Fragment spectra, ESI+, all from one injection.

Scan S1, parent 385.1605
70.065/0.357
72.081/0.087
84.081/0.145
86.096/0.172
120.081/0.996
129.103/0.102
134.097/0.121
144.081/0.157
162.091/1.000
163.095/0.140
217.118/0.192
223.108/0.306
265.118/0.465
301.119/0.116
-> Likely formula C17H24N2O8 ([M+H]+, ion C17H25N2O8+). It comes off at 1.6 min.
Assigned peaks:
m/z 70.065 C4H8N+
m/z 72.081 C4H10N+
m/z 84.081 C5H10N+
m/z 86.096 C5H12N+
m/z 120.081 C8H10N+
m/z 129.103 C6H13N2O+
m/z 134.097 C9H12N+
m/z 144.081 C10H10N+
m/z 162.091 C10H12NO+
m/z 217.118 C9H17N2O4+ loss of C8H8O4
m/z 223.108 C11H15N2O3+ loss of C6H10O5
m/z 265.118 C13H17N2O4+ loss of C4H8O4
m/z 301.119 C16H17N2O4+ loss of CH8O4

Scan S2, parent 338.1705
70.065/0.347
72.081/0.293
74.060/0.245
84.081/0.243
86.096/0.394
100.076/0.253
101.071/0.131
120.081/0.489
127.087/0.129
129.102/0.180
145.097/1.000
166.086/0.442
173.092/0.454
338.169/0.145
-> Tentatively Thr-Ala-Phe, CC(NC(=O)C(N)C(C)O)C(=O)NC(Cc1ccccc1)C(=O)O or a related isomer (C16H23N3O5, [M+H]+). It comes off at 1.7 min.
Possible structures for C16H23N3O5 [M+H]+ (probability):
Thr-Ala-Phe, CC(NC(=O)C(N)C(C)O)C(=O)NC(Cc1ccccc1)C(=O)O: 0.27
Ala-Thr-Phe, CC(N)C(=O)NC(C(=O)NC(Cc1ccccc1)C(=O)O)C(C)O: 0.05
none of these: 0.68
Assigned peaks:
m/z 70.065 C4H8N+
m/z 72.081 C4H10N+
m/z 74.060 C3H8NO+
m/z 84.081 C5H10N+
m/z 86.096 C5H12N+
m/z 100.076 C5H10NO+
m/z 101.071 C4H9N2O+
m/z 120.081 C8H10N+
m/z 127.087 C6H11N2O+
m/z 129.102 C6H13N2O+
m/z 145.097 C6H13N2O2+ loss of C10H11NO3
m/z 166.086 C9H12NO2+ loss of C7H12N2O3
m/z 173.092 C7H13N2O3+ loss of C9H11NO2
m/z 338.169 C16H24N3O5+ (precursor)

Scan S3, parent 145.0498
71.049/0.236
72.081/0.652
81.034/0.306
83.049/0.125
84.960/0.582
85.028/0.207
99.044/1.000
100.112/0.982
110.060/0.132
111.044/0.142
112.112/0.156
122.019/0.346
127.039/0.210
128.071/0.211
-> The ion is C6H9O4+. Much of the strong signal is not assigned to this ion. It comes off at 1.7 min.

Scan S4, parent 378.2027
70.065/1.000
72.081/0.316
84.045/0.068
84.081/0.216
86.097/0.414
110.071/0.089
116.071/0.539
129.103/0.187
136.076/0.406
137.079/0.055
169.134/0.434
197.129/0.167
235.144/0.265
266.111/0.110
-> Tentatively Val-Tyr-Pro, CC(C)C(N)C(=O)NC(Cc1ccc(O)cc1)C(=O)N1CCCC1C(=O)O or a related isomer (C19H27N3O5, [M+H]+). Class: Carboxylic acids and derivatives. It comes off at 1.7 min.
Possible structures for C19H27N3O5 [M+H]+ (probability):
Val-Tyr-Pro, CC(C)C(N)C(=O)NC(Cc1ccc(O)cc1)C(=O)N1CCCC1C(=O)O: 0.25
Tyr-Val-Pro, CC(C)C(NC(=O)C(N)Cc1ccc(O)cc1)C(=O)N1CCCC1C(=O)O: 0.21
none of these: 0.54
Assigned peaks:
m/z 70.065 C4H8N+
m/z 72.081 C4H10N+
m/z 84.045 C4H6NO+
m/z 84.081 C5H10N+
m/z 86.097 C5H12N+
m/z 110.071 C5H8N3+
m/z 116.071 C5H10NO2+
m/z 129.103 C6H13N2O+
m/z 136.076 C8H10NO+
m/z 169.134 C9H17N2O+
m/z 197.129 C10H17N2O2+ loss of C9H11NO3
m/z 235.144 C13H19N2O2+ loss of C6H9NO3

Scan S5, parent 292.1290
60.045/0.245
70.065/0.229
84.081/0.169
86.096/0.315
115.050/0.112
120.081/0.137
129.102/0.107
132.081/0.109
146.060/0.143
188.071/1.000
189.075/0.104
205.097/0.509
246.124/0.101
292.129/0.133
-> [M+H]+ of C14H17N3O4; probably NC(CO)C(=O)NC(Cc1c[nH]c2ccccc12)C(=O)O or a near isomer. Class: Carboxylic acids and derivatives. It comes off at 1.7 min.
Possible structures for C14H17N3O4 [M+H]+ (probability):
NC(CO)C(=O)NC(Cc1c[nH]c2ccccc12)C(=O)O: 0.73
none of these: 0.27
Assigned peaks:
m/z 60.045 C2H6NO+
m/z 70.065 C4H8N+
m/z 84.081 C5H10N+
m/z 86.096 C5H12N+
m/z 115.050 C4H7N2O2+ loss of C10H11NO2
m/z 120.081 C8H10N+ loss of C6H8N2O4
m/z 129.102 C6H13N2O+ loss of C8H5NO3
m/z 132.081 C9H10N+ loss of C5H8N2O4
m/z 146.060 C9H8NO+ loss of C5H10N2O3
m/z 188.071 C11H10NO2+ loss of C3H8N2O2
m/z 205.097 C11H13N2O2+ loss of C3H5NO2
m/z 246.124 C13H16N3O2+ loss of CH2O2
m/z 292.129 C14H18N3O4+ (precursor)

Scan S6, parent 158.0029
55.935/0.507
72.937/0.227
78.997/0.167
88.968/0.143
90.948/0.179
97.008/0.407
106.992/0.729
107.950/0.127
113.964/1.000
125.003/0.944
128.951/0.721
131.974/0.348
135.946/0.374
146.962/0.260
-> Likely inorganic or metal-containing ion. It comes off at 1.7 min.

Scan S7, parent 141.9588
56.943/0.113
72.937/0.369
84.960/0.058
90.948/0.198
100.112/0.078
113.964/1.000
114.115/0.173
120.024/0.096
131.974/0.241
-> Likely inorganic or metal-containing ion. It comes off at 1.8 min.

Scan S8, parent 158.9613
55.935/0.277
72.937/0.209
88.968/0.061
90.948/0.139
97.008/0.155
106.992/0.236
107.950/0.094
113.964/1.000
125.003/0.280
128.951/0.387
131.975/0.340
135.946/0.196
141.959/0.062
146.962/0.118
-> Likely inorganic or metal-containing ion. It comes off at 1.8 min.

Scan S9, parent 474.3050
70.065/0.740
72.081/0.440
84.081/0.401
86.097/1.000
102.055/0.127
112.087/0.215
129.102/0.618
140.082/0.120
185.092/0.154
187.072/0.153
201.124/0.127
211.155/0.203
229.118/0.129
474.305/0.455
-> Ion formula probably C20H40N7O6+. It comes off at 1.8 min.
Assigned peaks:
m/z 70.065 C4H8N+
m/z 72.081 C4H10N+
m/z 84.081 C5H10N+
m/z 86.097 C5H12N+
m/z 102.055 C4H8NO2+
m/z 112.087 C5H10N3+
m/z 129.102 C6H13N2O+
m/z 140.082 C6H10N3O+
m/z 185.092 C8H13N2O3+
m/z 187.072 C7H11N2O4+
m/z 201.124 C9H17N2O3+
m/z 211.155 C10H19N4O+
m/z 229.118 C10H17N2O4+
m/z 474.305 C20H40N7O6+ (precursor)

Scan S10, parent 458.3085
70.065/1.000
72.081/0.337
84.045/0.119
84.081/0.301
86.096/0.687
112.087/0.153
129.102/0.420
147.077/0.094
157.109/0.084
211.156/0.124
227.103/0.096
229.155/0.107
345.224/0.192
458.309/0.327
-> Ion formula probably C20H40N7O5+. It comes off at 1.8 min.
Assigned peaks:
m/z 70.065 C4H8N+
m/z 72.081 C4H10N+
m/z 84.045 C4H6NO+
m/z 84.081 C5H10N+
m/z 86.096 C5H12N+
m/z 112.087 C5H10N3+
m/z 129.102 C6H13N2O+
m/z 147.077 C5H11N2O3+
m/z 157.109 C6H13N4O+
m/z 211.156 C10H19N4O+
m/z 227.103 C10H15N2O4+
m/z 229.155 C11H21N2O3+
m/z 345.224 C14H29N6O4+ loss of C6H11NO
m/z 458.309 C20H40N7O5+ (precursor)

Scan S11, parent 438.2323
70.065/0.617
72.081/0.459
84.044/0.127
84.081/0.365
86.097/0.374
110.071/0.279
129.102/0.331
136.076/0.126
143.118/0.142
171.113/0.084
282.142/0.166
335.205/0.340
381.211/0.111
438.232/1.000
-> Likely formula C18H33N5O6 ([M+Na]+, ion C18H33N5NaO6+). It comes off at 1.8 min.
Assigned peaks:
m/z 70.065 C4H8N+
m/z 72.081 C4H10N+
m/z 84.044 C4H6NO+
m/z 84.081 C5H10N+
m/z 86.097 C5H12N+
m/z 110.071 C5H8N3+
m/z 129.102 C6H13N2O+
m/z 136.076 C8H10NO+
m/z 143.118 C7H15N2O+
m/z 171.113 C8H15N2O2+
m/z 282.142 C11H21N3NaO4+ loss of C7H12N2O2
m/z 335.205 C15H28N4NaO3+ loss of C3H5NO3
m/z 381.211 C16H30N4NaO5+ loss of C2H3NO
m/z 438.232 C18H33N5NaO6+ (precursor)

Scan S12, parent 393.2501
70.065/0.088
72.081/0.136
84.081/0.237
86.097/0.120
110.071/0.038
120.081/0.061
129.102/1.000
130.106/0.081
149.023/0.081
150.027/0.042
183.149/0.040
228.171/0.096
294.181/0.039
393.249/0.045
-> Tentatively Val-Lys-Phe, CC(C)C(N)C(=O)NC(CCCCN)C(=O)NC(Cc1ccccc1)C(=O)O or a related isomer (C20H32N4O4, [M+H]+). Class: Polypeptides. It comes off at 1.9 min.
Possible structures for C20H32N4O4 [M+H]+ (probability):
Val-Lys-Phe, CC(C)C(N)C(=O)NC(CCCCN)C(=O)NC(Cc1ccccc1)C(=O)O: 0.60
none of these: 0.40
Assigned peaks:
m/z 70.065 C4H8N+
m/z 72.081 C4H10N+
m/z 84.081 C5H10N+
m/z 86.097 C5H12N+
m/z 120.081 C8H10N+
m/z 129.102 C6H13N2O+
m/z 149.023 C8H5O3+
m/z 228.171 C11H22N3O2+ loss of C9H11NO2
m/z 393.249 C20H33N4O4+ (precursor)

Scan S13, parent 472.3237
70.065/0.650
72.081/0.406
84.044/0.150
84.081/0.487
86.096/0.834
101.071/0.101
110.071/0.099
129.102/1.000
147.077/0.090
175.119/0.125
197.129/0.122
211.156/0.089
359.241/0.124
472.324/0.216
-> Likely formula C21H41N7O5 ([M+H]+, ion C21H42N7O5+). It comes off at 1.9 min.
Assigned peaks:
m/z 70.065 C4H8N+
m/z 72.081 C4H10N+
m/z 84.044 C4H6NO+
m/z 84.081 C5H10N+
m/z 86.096 C5H12N+
m/z 101.071 C4H9N2O+
m/z 110.071 C5H8N3+
m/z 129.102 C6H13N2O+
m/z 147.077 C5H11N2O3+
m/z 175.119 C6H15N4O2+
m/z 197.129 C10H17N2O2+
m/z 211.156 C10H19N4O+
m/z 359.241 C15H31N6O4+ loss of C6H11NO
m/z 472.324 C21H42N7O5+ (precursor)

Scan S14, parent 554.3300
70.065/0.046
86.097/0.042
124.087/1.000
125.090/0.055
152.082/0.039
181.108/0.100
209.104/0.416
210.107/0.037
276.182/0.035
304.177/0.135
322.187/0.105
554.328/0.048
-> Likely formula C25H43N7O7 ([M+H]+, ion C25H44N7O7+). It comes off at 1.9 min.
Assigned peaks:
m/z 70.065 C4H8N+
m/z 86.097 C5H12N+
m/z 124.087 C6H10N3+
m/z 181.108 C8H13N4O+
m/z 209.104 C9H13N4O2+
m/z 554.328 C25H44N7O7+ (precursor)

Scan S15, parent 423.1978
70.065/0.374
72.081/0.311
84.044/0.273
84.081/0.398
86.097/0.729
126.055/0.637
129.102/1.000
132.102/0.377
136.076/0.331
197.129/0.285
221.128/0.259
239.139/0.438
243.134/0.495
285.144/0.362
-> Likely formula C17H30N2O10 ([M+H]+, ion C17H31N2O10+). It comes off at 1.9 min.
Assigned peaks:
m/z 70.065 C4H8N+
m/z 72.081 C4H10N+
m/z 84.044 C4H6NO+
m/z 84.081 C5H10N+
m/z 86.097 C5H12N+
m/z 126.055 C6H8NO2+
m/z 129.102 C6H13N2O+
m/z 132.102 C6H14NO2+
m/z 136.076 C8H10NO+
m/z 197.129 C10H17N2O2+
m/z 221.128 C12H17N2O2+
m/z 239.139 C12H19N2O3+ loss of C5H12O7
m/z 243.134 C11H19N2O4+ loss of C6H12O6
m/z 285.144 C13H21N2O5+ loss of C4H10O5

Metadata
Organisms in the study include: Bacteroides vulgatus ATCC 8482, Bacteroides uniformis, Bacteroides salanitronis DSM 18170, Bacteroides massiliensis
Instrument: Q Exactive
Preparation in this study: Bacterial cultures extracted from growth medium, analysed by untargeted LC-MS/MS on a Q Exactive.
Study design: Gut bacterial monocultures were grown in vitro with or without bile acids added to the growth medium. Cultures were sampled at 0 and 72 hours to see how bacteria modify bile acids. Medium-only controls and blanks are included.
Material: bacterial culture
Time: 0 h
Treatment: no bile acids (control)
Strain: G000209385 | Lachnospiraceae bacterium 2_1_58
Dataset: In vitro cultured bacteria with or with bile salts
